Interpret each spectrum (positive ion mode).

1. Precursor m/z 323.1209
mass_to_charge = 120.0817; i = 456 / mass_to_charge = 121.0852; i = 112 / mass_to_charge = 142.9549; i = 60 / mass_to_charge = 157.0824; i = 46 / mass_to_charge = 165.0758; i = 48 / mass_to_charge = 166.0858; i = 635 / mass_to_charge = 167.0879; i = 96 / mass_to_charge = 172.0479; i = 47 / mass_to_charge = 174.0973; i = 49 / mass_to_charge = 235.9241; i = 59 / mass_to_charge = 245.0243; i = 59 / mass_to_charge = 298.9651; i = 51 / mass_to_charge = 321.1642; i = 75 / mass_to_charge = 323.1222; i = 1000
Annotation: Small ions: 120.0817 C8H10N+. Elutes at 0.7 min.

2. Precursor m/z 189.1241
mass_to_charge = 86.0973; i = 347; ann = C5H12N+ / mass_to_charge = 100.9943; i = 56 / mass_to_charge = 116.9592; i = 55 / mass_to_charge = 117.0528; i = 53 / mass_to_charge = 132.1039; i = 385 / mass_to_charge = 143.1192; i = 1000; ann = C7H15N2O+ (loss of CH2O2) / mass_to_charge = 144.0875; i = 65 / mass_to_charge = 159.9687; i = 47 / mass_to_charge = 161.0194; i = 47 / mass_to_charge = 163.0238; i = 55 / mass_to_charge = 165.0276; i = 49 / mass_to_charge = 171.1070; i = 93 / mass_to_charge = 183.1505; i = 58 / mass_to_charge = 189.1255; i = 736; ann = precursor
Annotation: Likely Gly-Leu, CC(C)CC(NC(=O)CN)C(=O)O or a close isomer (C8H16N2O3, [M+H]+). Class: Carboxylic acids and derivatives. A better scan would help confirm this. (p = 0.76). Elutes at 0.8 min.
Ranked candidates for C8H16N2O3 [M+H]+: Gly-Leu, CC(C)CC(NC(=O)CN)C(=O)O (0.76); Gly-Ile, CCC(C)C(NC(=O)CN)C(=O)O (0.03); something else (0.21)

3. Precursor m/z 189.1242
mass_to_charge = 75.0553; i = 97; ann = C2H7N2O+ / mass_to_charge = 79.0229; i = 24 / mass_to_charge = 86.0966; i = 427; ann = C5H12N+ / mass_to_charge = 126.0586; i = 25 / mass_to_charge = 132.1027; i = 517; ann = C6H14NO2+ (loss of C2H3NO) / mass_to_charge = 142.9278; i = 31 / mass_to_charge = 143.1192; i = 1000; ann = C7H15N2O+ (loss of CH2O2) / mass_to_charge = 144.1069; i = 25 / mass_to_charge = 147.1172; i = 28 / mass_to_charge = 159.9743; i = 31 / mass_to_charge = 171.1114; i = 104 / mass_to_charge = 172.0954; i = 34 / mass_to_charge = 182.9709; i = 41 / mass_to_charge = 189.1240; i = 591; ann = precursor
Annotation: C8H17N2O3+; most likely C8H16N2O3 as [M+H]+. No structure assigned. Class: Carboxylic acids and derivatives. A better scan would help confirm this. (p = 0.90). Elutes at 0.9 min.
Ranked candidates for C8H16N2O3 [M+H]+: Gly-Leu, CC(C)CC(NC(=O)CN)C(=O)O (0.30); Gly-Ile, CCC(C)C(NC(=O)CN)C(=O)O (0.10); something else (0.60)

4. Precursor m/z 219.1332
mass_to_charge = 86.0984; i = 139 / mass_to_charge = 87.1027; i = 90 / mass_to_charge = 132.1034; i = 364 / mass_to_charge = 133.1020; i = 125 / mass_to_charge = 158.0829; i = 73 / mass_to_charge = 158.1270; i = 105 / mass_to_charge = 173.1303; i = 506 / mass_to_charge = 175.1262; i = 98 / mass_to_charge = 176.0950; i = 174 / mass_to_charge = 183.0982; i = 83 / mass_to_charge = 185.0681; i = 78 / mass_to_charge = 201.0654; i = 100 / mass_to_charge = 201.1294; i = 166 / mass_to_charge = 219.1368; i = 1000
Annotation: No confident match or formula. Elutes at 0.8 min.

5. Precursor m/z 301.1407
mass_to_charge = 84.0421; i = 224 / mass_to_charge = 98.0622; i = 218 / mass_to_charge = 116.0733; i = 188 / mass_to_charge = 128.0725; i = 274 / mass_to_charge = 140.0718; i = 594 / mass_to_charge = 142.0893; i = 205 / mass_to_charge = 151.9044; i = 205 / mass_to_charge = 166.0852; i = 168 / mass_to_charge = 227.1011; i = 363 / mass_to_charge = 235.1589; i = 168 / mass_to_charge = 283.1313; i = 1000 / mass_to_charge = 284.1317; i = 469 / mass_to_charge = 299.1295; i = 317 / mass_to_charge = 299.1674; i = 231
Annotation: Precursor loses H2O to 283.1313, C8H13NO5 to 98.0622. Small ions: 140.0718 C7H10NO2+. Elutes at 0.6 min.

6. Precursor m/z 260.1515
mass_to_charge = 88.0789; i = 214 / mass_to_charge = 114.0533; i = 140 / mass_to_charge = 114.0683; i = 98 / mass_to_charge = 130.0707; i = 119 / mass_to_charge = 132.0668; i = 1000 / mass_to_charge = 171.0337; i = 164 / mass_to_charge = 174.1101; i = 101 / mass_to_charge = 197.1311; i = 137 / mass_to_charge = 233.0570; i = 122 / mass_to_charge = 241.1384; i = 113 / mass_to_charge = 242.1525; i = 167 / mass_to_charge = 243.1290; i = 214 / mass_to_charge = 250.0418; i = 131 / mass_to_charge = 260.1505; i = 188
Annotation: Tentative composition C12H22NO5+. A better scan would help confirm this. Elutes at 0.9 min.

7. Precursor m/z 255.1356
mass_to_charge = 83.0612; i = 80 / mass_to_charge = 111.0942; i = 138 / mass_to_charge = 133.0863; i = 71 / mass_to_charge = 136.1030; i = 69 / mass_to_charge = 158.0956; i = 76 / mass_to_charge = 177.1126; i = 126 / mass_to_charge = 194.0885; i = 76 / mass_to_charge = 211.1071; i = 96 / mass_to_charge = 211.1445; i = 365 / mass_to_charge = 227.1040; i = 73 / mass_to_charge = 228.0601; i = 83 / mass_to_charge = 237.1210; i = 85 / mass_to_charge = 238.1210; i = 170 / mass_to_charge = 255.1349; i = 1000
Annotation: Precursor loses C2H4 to 227.1040. Small ions: 83.0612 C4H7N2+. Elutes at 0.8 min.

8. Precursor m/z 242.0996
mass_to_charge = 118.9399; i = 82 / mass_to_charge = 122.0598; i = 119; ann = C7H8NO+ / mass_to_charge = 126.0924; i = 146; ann = C7H12NO+ / mass_to_charge = 127.0516; i = 663 / mass_to_charge = 131.0816; i = 82 / mass_to_charge = 148.0703; i = 82 / mass_to_charge = 167.0949; i = 82; ann = C9H13NO2+• / mass_to_charge = 179.1208; i = 119 / mass_to_charge = 200.0406; i = 125 / mass_to_charge = 207.0621; i = 109 / mass_to_charge = 224.0913; i = 133; ann = C9H15NNaO4+ (loss of H2O) / mass_to_charge = 225.1268; i = 170 / mass_to_charge = 226.1146; i = 80 / mass_to_charge = 242.1009; i = 1000; ann = precursor
Annotation: Tentative composition C9H17NNaO5+. A better scan would help confirm this. (p = 0.87). Elutes at 0.8 min.

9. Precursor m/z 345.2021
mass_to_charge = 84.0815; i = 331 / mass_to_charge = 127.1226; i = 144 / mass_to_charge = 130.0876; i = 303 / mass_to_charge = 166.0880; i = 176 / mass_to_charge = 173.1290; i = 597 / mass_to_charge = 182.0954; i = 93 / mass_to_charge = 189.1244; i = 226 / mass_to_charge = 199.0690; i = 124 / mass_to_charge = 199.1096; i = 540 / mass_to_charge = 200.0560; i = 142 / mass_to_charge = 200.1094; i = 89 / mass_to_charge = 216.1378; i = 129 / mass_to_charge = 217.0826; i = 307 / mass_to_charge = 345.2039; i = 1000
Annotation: Formula candidates: C16H29N2O6+ (score 0.36, explains 74%). Small ions: 166.0880 C9H12NO2+, 130.0876 C6H12NO2+, 127.1226 C7H15N2+, 84.0815 C5H10N+. Elutes at 0.7 min.

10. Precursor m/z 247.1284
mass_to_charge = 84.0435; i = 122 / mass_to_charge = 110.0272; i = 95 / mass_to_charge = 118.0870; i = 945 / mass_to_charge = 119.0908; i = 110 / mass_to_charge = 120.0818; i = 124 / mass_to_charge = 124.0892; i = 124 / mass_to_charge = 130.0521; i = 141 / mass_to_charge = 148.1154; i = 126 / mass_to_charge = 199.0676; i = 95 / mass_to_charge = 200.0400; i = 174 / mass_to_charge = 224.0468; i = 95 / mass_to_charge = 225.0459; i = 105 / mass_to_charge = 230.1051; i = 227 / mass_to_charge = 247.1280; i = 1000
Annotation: Formula candidates: C10H19N2O5+ (score 0.33, explains 31%). Precursor loses C5H7NO3 to 118.0870. Small ions: 120.0818 C8H10N+, 118.0870 C5H12NO2+. Elutes at 0.6 min.

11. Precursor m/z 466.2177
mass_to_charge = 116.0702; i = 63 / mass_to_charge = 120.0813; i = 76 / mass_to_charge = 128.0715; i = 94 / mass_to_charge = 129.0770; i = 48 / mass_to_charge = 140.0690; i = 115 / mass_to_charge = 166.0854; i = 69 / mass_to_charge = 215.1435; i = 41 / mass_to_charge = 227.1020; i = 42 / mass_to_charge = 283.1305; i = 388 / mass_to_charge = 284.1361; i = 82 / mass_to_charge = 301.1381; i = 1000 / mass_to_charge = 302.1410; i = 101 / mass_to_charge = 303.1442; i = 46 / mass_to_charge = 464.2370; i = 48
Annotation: Small ions: 128.0715 C6H10NO2+, 120.0813 C8H10N+, 116.0702 C5H10NO2+. Elutes at 0.7 min.

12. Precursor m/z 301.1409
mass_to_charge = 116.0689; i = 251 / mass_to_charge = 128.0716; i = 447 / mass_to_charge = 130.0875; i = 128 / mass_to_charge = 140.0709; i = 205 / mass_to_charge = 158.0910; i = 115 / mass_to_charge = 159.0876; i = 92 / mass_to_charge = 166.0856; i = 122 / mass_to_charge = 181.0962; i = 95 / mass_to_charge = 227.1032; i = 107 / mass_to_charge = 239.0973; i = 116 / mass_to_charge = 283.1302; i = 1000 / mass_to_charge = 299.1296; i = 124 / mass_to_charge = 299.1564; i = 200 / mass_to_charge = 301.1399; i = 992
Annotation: Formula candidates: C13H21N2O6+ (score 0.28, explains 48%). Precursor loses H2O to 283.1302. Small ions: 130.0875 C6H12NO2+, 128.0716 C6H10NO2+. Elutes at 0.7 min.

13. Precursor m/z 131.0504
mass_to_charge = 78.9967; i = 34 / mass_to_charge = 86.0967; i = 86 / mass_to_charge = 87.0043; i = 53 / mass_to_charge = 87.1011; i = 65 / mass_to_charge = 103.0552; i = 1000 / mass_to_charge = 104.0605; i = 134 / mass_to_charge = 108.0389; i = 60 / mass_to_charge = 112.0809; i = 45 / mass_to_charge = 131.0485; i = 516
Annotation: Precursor loses CO to 103.0552. Small ions: 103.0552 C8H7+. Elutes at 0.7 min.

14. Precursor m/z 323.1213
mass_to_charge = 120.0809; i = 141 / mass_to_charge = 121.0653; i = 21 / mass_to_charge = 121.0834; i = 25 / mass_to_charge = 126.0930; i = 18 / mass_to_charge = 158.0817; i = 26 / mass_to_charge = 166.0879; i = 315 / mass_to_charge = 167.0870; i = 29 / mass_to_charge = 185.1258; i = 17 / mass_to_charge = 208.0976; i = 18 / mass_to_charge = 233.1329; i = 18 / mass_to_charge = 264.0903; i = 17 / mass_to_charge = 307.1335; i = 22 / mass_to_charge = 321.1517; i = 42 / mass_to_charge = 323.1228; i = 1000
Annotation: Small ions: 126.0930 C7H12NO+, 120.0809 C8H10N+. Elutes at 0.8 min.

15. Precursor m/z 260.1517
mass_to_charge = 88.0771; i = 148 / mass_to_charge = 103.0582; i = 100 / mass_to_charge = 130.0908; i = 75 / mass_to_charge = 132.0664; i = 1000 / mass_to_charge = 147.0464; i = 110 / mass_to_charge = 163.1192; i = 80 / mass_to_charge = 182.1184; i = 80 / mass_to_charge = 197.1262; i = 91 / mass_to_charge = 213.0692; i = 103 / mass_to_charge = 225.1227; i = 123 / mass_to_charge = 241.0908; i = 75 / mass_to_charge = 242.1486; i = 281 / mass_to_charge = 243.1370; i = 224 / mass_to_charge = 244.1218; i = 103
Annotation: Small ions: 132.0664 C5H10NO3+, 88.0771 C4H10NO+. Elutes at 0.9 min.

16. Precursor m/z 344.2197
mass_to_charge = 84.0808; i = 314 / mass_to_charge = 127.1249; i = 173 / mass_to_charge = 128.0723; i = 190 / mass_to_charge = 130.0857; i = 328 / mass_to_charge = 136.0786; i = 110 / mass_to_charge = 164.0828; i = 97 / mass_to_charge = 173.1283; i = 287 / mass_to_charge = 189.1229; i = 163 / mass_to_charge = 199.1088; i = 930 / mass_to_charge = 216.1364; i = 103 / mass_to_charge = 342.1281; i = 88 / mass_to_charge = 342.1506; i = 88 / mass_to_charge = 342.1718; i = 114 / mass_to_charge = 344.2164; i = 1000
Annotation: Small ions: 84.0808 C5H10N+. Elutes at 0.6 min.

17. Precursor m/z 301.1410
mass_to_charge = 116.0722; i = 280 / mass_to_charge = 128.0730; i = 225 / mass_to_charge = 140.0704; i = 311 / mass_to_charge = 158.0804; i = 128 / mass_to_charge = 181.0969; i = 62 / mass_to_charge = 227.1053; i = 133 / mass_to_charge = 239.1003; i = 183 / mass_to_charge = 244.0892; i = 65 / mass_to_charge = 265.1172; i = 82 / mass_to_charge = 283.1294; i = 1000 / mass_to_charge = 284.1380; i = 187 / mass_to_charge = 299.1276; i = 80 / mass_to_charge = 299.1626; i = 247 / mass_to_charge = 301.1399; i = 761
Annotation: Formula candidates: C13H21N2O6+ (score 0.39, explains 37%). Small ions: 116.0722 C5H10NO2+. Elutes at 0.7 min.

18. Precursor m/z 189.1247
mass_to_charge = 75.0563; i = 30 / mass_to_charge = 86.0966; i = 348; ann = C5H12N+ / mass_to_charge = 100.9649; i = 30 / mass_to_charge = 121.9662; i = 31 / mass_to_charge = 126.0432; i = 33 / mass_to_charge = 132.1038; i = 414 / mass_to_charge = 143.0609; i = 35 / mass_to_charge = 143.1188; i = 1000; ann = C7H15N2O+ (loss of CH2O2) / mass_to_charge = 144.0825; i = 30 / mass_to_charge = 144.1173; i = 50 / mass_to_charge = 165.9839; i = 33 / mass_to_charge = 171.1187; i = 60 / mass_to_charge = 175.0233; i = 31 / mass_to_charge = 189.1257; i = 410; ann = precursor
Annotation: C8H17N2O3+; most likely C8H16N2O3 as [M+H]+. No structure assigned. Class: Carboxylic acids and derivatives. A better scan would help confirm this. (p = 0.93). Elutes at 0.9 min.
Ranked candidates for C8H16N2O3 [M+H]+: Gly-Ile, CCC(C)C(NC(=O)CN)C(=O)O (0.15); something else (0.85)

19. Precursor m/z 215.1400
mass_to_charge = 87.0564; i = 128; ann = C3H7N2O+ / mass_to_charge = 100.0411; i = 44 / mass_to_charge = 112.0733; i = 49 / mass_to_charge = 116.0393; i = 24 / mass_to_charge = 116.0710; i = 1000; ann = C5H10NO2+ (loss of C5H9NO) / mass_to_charge = 117.0764; i = 44 / mass_to_charge = 119.9512; i = 23 / mass_to_charge = 165.0732; i = 26 / mass_to_charge = 168.0661; i = 39 / mass_to_charge = 168.1042; i = 26 / mass_to_charge = 170.0573; i = 37 / mass_to_charge = 173.1001; i = 31 / mass_to_charge = 199.1062; i = 51 / mass_to_charge = 215.1396; i = 991; ann = precursor
Annotation: C10H19N2O3+; most likely C10H18N2O3 as [M+H]+. No structure assigned. Class: Carboxylic acids and derivatives. (p = 0.83). Elutes at 0.6 min.

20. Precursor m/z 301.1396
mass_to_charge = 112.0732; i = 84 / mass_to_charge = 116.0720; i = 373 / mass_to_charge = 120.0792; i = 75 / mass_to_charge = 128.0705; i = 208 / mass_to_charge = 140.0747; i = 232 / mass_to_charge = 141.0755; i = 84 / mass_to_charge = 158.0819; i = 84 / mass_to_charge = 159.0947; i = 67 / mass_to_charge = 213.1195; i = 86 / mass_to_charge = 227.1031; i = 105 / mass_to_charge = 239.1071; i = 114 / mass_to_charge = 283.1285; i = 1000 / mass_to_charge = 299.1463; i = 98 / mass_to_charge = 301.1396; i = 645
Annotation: Formula candidates: C13H21N2O6+ (score 0.93, explains 57%). Top candidate: [M+H]+ of C13H20N2O6. Under C13H21N2O6+: main product ions: 283.1285 C13H19N2O5+, 227.1031 C10H15N2O4+, 158.0819 C7H12NO3+, 128.0705 C6H10NO2+, 116.0720 C5H10NO2+. Elutes at 0.7 min.

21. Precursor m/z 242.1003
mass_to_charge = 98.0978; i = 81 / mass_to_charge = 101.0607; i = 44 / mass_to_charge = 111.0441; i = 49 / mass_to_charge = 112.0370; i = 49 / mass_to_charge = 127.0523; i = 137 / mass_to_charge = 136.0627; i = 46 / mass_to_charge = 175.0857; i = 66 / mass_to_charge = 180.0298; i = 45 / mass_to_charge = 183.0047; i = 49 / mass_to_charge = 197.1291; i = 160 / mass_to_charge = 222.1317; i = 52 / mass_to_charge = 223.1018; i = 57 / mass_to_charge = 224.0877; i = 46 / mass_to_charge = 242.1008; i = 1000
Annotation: Ion formula C9H17NNaO5+; adduct and structure open. A better scan would help confirm this. Elutes at 0.8 min.

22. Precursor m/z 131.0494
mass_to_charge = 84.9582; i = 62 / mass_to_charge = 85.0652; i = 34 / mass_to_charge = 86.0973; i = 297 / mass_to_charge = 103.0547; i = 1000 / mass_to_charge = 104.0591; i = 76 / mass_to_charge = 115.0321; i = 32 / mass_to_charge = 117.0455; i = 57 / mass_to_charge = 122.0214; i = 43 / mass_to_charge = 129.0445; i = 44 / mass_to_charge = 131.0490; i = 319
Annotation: Precursor loses CO to 103.0547. Small ions: 117.0455 C7H5N2+, 103.0547 C8H7+. Elutes at 0.7 min.

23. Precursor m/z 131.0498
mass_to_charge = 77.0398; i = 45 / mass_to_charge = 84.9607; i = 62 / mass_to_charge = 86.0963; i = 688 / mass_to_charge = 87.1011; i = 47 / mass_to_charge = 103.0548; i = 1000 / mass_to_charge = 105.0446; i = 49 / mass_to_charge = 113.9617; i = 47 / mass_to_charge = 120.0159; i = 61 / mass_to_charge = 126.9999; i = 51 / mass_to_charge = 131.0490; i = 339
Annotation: Precursor loses CO to 103.0548. Small ions: 103.0548 C8H7+. Elutes at 0.7 min.

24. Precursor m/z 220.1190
mass_to_charge = 85.0646; i = 42; ann = C5H9O+ / mass_to_charge = 86.0957; i = 65 / mass_to_charge = 90.0560; i = 218; ann = C3H8NO2+ / mass_to_charge = 95.0483; i = 32 / mass_to_charge = 103.0755; i = 61; ann = C5H11O2+ / mass_to_charge = 113.0524; i = 31 / mass_to_charge = 124.0770; i = 43; ann = C7H10NO+ (loss of C2H8O4) / mass_to_charge = 132.1019; i = 161; ann = C6H14NO2+ (loss of C3H4O3) / mass_to_charge = 173.1302; i = 251 / mass_to_charge = 174.1089; i = 32 / mass_to_charge = 184.0952; i = 63 / mass_to_charge = 201.1222; i = 37 / mass_to_charge = 202.1075; i = 218; ann = C9H16NO4+ (loss of H2O) / mass_to_charge = 220.1188; i = 1000; ann = precursor
Annotation: Ion formula C9H18NO5+; adduct and structure open. (p = 0.99). Elutes at 0.8 min.

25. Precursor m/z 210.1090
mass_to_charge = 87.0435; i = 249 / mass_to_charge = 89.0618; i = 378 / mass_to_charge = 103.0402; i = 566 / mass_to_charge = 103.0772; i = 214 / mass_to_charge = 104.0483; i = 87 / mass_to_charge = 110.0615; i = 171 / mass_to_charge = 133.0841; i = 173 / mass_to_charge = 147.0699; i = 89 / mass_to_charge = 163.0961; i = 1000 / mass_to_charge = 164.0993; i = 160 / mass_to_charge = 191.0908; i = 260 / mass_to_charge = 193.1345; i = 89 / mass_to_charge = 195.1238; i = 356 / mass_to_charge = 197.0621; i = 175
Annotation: Small ions: 103.0402 C4H7O3+, 87.0435 C4H7O2+. Elutes at 0.8 min.

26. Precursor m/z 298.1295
mass_to_charge = 115.0369; i = 70 / mass_to_charge = 120.0849; i = 143 / mass_to_charge = 130.0668; i = 67 / mass_to_charge = 135.0929; i = 71 / mass_to_charge = 156.0834; i = 101 / mass_to_charge = 166.0891; i = 67 / mass_to_charge = 216.0965; i = 62 / mass_to_charge = 234.1142; i = 423; ann = C13H16NO3+ (loss of CH2O2 + H2O) / mass_to_charge = 239.0979; i = 71 / mass_to_charge = 250.1174; i = 66 / mass_to_charge = 262.1081; i = 248; ann = C14H16NO4+ (loss of 2 H2O) / mass_to_charge = 280.1198; i = 1000; ann = C14H18NO5+ (loss of H2O) / mass_to_charge = 281.1249; i = 85 / mass_to_charge = 298.1267; i = 129; ann = precursor
Annotation: Tentative composition C14H20NO6+. (p = 0.84). Elutes at 0.8 min.
Ranked candidates for C14H19NO6 [M+H]+: COc1ccc(C=NC2C(O)OC(CO)C(O)C2O)cc1 (0.14); something else (0.86)

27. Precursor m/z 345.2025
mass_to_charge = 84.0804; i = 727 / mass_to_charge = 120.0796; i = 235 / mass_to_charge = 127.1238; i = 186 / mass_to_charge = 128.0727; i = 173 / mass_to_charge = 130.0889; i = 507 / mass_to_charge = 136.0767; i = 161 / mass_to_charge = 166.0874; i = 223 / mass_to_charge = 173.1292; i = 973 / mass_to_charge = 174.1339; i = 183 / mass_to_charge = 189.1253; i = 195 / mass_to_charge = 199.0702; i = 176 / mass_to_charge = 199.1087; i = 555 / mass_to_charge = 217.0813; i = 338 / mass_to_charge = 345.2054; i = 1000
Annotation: Formula candidates: C16H29N2O6+ (score 0.25, explains 63%). Small ions: 136.0767 C8H10NO+, 127.1238 C7H15N2+, 84.0804 C5H10N+. Elutes at 0.7 min.

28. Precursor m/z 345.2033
mass_to_charge = 84.0823; i = 447 / mass_to_charge = 110.0975; i = 151; ann = C7H12N+ / mass_to_charge = 112.1148; i = 151 / mass_to_charge = 127.1238; i = 173; ann = C7H15N2+ / mass_to_charge = 128.0712; i = 147; ann = C6H10NO2+ / mass_to_charge = 130.0868; i = 401; ann = C6H12NO2+ / mass_to_charge = 156.0649; i = 267 / mass_to_charge = 163.0744; i = 139 / mass_to_charge = 166.0895; i = 130 / mass_to_charge = 173.1287; i = 1000; ann = C8H17N2O2+ / mass_to_charge = 189.1239; i = 237; ann = C8H17N2O3+ / mass_to_charge = 199.1064; i = 287 / mass_to_charge = 217.0842; i = 361; ann = C8H13N2O5+ / mass_to_charge = 345.2023; i = 928; ann = precursor
Annotation: Tentative composition C16H29N2O6+. This spectrum alone may not be enough to confirm it. (p = 0.62). Elutes at 0.7 min.

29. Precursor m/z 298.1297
mass_to_charge = 120.0827; i = 187 / mass_to_charge = 128.0716; i = 93; ann = C6H10NO2+ / mass_to_charge = 130.0699; i = 82 / mass_to_charge = 134.0944; i = 74 / mass_to_charge = 166.0887; i = 102 / mass_to_charge = 169.0708; i = 78; ann = C5H13O6+ / mass_to_charge = 185.0949; i = 72 / mass_to_charge = 186.0882; i = 86 / mass_to_charge = 234.1130; i = 141; ann = C13H16NO3+ (loss of CH2O2 + H2O) / mass_to_charge = 262.1061; i = 203 / mass_to_charge = 263.1209; i = 78 / mass_to_charge = 280.1198; i = 1000; ann = C14H18NO5+ (loss of H2O) / mass_to_charge = 281.1227; i = 108 / mass_to_charge = 298.1295; i = 206; ann = precursor
Annotation: Tentative composition C14H20NO6+. (p = 0.83). Elutes at 0.8 min.

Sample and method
Sample origin: Homo sapiens
MS platform: maXis
Preparation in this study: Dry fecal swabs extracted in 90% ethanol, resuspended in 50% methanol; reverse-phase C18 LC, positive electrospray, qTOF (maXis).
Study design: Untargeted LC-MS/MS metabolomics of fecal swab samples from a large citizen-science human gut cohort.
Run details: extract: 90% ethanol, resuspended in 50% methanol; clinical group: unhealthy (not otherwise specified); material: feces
Study: AmericanGut3K dataset
MassIVE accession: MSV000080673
